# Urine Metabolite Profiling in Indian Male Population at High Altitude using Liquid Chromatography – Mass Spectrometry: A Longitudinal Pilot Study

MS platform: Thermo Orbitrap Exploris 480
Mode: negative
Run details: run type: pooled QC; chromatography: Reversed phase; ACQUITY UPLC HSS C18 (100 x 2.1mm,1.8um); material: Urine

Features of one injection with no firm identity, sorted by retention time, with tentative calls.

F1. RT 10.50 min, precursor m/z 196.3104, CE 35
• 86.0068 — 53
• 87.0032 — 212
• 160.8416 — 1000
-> Likely inorganic or metal-containing ion. This scan alone may not settle the call. Estimated probability 0.78.

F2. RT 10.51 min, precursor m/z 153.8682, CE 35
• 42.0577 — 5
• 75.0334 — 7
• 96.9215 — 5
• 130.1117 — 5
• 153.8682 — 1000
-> Likely inorganic or metal-containing ion. This scan alone may not settle the call. Estimated probability 0.78.

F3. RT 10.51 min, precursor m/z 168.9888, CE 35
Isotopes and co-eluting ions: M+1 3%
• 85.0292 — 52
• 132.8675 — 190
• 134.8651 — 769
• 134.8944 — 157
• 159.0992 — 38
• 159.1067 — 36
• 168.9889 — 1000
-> Likely inorganic or metal-containing ion. Estimated probability 0.80.

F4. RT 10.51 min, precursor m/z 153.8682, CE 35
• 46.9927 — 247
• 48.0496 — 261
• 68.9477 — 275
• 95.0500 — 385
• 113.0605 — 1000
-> Likely inorganic or metal-containing ion. This scan alone may not settle the call. Estimated probability 0.78.

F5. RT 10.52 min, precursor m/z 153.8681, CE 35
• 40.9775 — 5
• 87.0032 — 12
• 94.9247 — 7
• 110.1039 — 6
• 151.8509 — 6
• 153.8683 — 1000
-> Likely inorganic or metal-containing ion. This scan alone may not settle the call. Estimated probability 0.78.

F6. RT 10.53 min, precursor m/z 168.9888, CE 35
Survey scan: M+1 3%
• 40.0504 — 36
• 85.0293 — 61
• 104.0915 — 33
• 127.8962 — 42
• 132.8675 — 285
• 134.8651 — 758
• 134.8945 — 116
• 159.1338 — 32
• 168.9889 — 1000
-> Likely inorganic or metal-containing ion. Estimated probability 0.80.

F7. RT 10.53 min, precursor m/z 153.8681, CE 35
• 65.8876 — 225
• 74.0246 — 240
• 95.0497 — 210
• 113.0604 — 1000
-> Likely inorganic or metal-containing ion. This scan alone may not settle the call. Estimated probability 0.78.

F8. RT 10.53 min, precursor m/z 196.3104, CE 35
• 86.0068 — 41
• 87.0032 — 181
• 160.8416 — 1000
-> Likely inorganic or metal-containing ion. This scan alone may not settle the call. Estimated probability 0.78.
